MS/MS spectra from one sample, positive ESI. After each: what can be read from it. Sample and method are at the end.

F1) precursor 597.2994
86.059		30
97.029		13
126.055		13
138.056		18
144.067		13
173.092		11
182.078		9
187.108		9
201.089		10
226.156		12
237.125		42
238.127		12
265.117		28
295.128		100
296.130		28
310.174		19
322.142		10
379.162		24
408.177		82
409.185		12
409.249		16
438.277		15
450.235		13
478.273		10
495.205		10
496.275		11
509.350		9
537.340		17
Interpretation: By mass alone: 173.092 C7H13N2O3+, 138.056 C7H8NO2+, 126.055 C6H8NO2+, 97.029 C5H5O2+, 86.059 C4H8NO+. RT = 2.6 min

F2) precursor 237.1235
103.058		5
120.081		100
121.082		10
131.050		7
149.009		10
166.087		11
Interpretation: Ion formula probably C12H17N2O3+. This ion alone may not settle the call. RT = 1.5 min.
Annotated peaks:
  120.081 = C8H10N+
  131.050 = C9H7O+
  166.087 = C9H12NO2+ (loss of C3H5NO)

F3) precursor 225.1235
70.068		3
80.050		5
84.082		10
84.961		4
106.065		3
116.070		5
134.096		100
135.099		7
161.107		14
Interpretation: Ion formula probably C11H17N2O3+. RT = 2.3 min.
Annotated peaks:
  80.050 = C5H6N+
  84.082 = C5H10N+
  116.070 = C5H10NO2+
  134.096 = C9H12N+ (loss of C2H5NO3)
  161.107 = C10H13N2+ (loss of CH2O2 + H2O)

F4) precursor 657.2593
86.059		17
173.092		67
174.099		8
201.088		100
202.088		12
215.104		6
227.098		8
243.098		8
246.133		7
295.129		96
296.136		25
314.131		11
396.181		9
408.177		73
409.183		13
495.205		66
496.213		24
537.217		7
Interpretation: Likely formula C28H40N4O14 ([M+H]+, ion C28H41N4O14+). Class: Carboxylic acids and derivatives. RT = 0.9 min.
Annotated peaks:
  173.092 = C7H13N2O3+
  201.088 = C8H13N2O4+
  215.104 = C9H15N2O4+
  243.098 = C10H15N2O5+
  246.133 = C11H20NO5+
  295.129 = C14H19N2O5+
  296.136 = C11H22NO8+
  314.131 = C22H18O2+•
  396.181 = C23H26NO5+
  408.177 = C19H26N3O7+
  495.205 = C19H33N3O12+•
  496.213 = C19H34N3O12+

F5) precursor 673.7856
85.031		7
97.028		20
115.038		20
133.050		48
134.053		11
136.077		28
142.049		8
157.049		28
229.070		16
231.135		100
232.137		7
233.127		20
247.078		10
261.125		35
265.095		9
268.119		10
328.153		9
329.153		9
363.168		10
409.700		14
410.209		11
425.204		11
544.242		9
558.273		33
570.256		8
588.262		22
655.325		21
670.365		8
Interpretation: By mass alone: 136.077 C8H10NO+, 115.038 C5H7O3+. RT = 2.8 min

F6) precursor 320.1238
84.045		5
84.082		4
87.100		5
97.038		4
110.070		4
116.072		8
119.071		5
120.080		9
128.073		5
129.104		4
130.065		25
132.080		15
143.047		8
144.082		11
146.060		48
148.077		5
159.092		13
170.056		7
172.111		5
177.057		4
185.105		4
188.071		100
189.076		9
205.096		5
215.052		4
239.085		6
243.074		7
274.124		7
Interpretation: [M+H]+ of C15H17N3O5; a weak lead is aspartyltryptophan, NC(CC(=O)O)C(=O)NC(Cc1c[nH]c2ccccc12)C(=O)O or something close to it. Class: Carboxylic acids and derivatives. RT = 2.6 min.
Structure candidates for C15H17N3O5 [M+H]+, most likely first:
  aspartyltryptophan, NC(CC(=O)O)C(=O)NC(Cc1c[nH]c2ccccc12)C(=O)O: 0.59
  NC(CC(=O)NC(Cc1c[nH]c2ccccc12)C(=O)O)C(=O)O: 0.04
  other: 0.37
Annotated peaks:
  84.045 = C4H6NO+
  84.082 = C5H10N+
  119.071 = C5H11O3+
  130.065 = C9H8N+
  132.080 = C9H10N+
  144.082 = C10H10N+
  146.060 = C9H8NO+
  159.092 = C10H11N2+
  170.056 = C6H8N3O3+
  172.111 = C12H14N+
  188.071 = C11H10NO2+

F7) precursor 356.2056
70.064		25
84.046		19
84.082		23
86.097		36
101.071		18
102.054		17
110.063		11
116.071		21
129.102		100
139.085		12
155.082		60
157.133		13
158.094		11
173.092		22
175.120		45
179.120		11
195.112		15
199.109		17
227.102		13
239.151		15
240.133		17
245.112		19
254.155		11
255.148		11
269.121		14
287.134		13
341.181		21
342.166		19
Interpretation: By mass alone: 155.082 C7H11N2O2+, 116.071 C5H10NO2+, 101.071 C4H9N2O+. RT = 2.5 min

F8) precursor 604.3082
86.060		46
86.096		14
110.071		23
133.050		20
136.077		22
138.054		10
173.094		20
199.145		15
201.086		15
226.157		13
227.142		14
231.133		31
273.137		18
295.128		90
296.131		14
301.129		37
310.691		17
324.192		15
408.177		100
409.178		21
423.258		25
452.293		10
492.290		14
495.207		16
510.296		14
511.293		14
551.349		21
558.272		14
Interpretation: By mass alone: 110.071 C5H8N3+, 86.096 C5H12N+, 86.060 C4H8NO+. RT = 2.7 min

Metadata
Species: Acinonyx jubatus
Acquired on: maXis
Study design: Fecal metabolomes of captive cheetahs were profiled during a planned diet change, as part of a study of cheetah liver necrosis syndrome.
Sample: method: C18 UHPLC, maXis Q-TOF, positive mode; treatment: beef-only diet; material: feces; extract: 50% methanol
Dataset: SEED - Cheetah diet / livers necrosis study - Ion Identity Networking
Tags: cheetah, liver, diet, food, fecal
